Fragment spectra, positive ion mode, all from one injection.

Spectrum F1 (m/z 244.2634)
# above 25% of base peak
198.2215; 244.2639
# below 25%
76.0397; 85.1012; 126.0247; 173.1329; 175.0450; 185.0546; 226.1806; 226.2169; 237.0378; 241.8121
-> Best ion formula, uncertain: C15H34NO+. A better scan would help confirm this. Retention time: 8.8 min.
Peak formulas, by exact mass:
- 244.2639 precursor
- 198.2215 C13H28N+ (C2H6O lost)
- 85.1012 C6H13+ (C9H21NO lost)
Ranked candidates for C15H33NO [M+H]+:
- 2-(tridecan-2-ylamino)ethanol, CCCCCCCCCCCC(C)NCCO: 0.17
- 1-(tridecan-2-ylamino)ethanol, CCCCCCCCCCCC(C)NC(C)O: 0.04
- other: 0.79

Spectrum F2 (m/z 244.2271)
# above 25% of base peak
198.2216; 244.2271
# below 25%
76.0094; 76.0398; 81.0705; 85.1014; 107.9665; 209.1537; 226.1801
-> Tentatively 2-(dodecylamino)acetic acid, CCCCCCCCCCCCNCC(=O)O or a related isomer (C14H29NO2, [M+H]+). Retention time: 8.8 min.
Peak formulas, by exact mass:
- 244.2271 precursor
- 198.2216 C13H28N+ (CH2O2 lost)
- 85.1014 C6H13+ (C8H17NO2 lost)
- 81.0705 C6H9+ (C8H21NO2 lost)
- 76.0398 C2H6NO2+ (C12H24 lost)
Ranked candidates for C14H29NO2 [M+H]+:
- 2-(dodecylamino)acetic acid, CCCCCCCCCCCCNCC(=O)O: 0.61
- other: 0.39

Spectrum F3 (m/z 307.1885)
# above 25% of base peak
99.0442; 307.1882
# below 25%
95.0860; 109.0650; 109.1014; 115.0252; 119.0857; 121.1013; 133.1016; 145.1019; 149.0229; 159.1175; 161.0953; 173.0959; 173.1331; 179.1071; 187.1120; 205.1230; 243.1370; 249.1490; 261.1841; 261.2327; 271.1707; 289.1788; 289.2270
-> C16H28NaO4+; most likely C16H28O4 as [M+Na]+. No structure assigned. Retention time: 8.8 min.
Peak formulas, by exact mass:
- 307.1882 precursor
- 289.1788 C16H26NaO3+ (H2O lost)
- 261.1841 C15H26NaO2+ (CH2O2 lost)
- 205.1230 C13H17O2+ (C3H11NaO2 lost)
- 187.1120 C13H15O+ (C3H13NaO3 lost)
- 179.1071 C11H15O2+ (C5H13NaO2 lost)
- 173.1331 C13H17+ (C3H11NaO4 lost)
- 159.1175 C12H15+ (C4H13NaO4 lost)
- 145.1019 C11H13+ (C5H15NaO4 lost)
- 133.1016 C10H13+ (C6H15NaO4 lost)
- 121.1013 C9H13+ (C7H15NaO4 lost)
- 119.0857 C9H11+ (C7H17NaO4 lost)
- 109.1014 C8H13+ (C8H15NaO4 lost)
- 109.0650 C7H9O+ (C9H19NaO3 lost)
- 99.0442 C5H7O2+
- 95.0860 C7H11+

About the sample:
Source given for the study: environmental samples
MS platform: Q-Exactive
Preparation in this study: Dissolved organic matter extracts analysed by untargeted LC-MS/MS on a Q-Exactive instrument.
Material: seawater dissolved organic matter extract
Method: Q-Exactive LC-MS/MS
Data set: DOM Scripps Pier - 02162016
Keywords: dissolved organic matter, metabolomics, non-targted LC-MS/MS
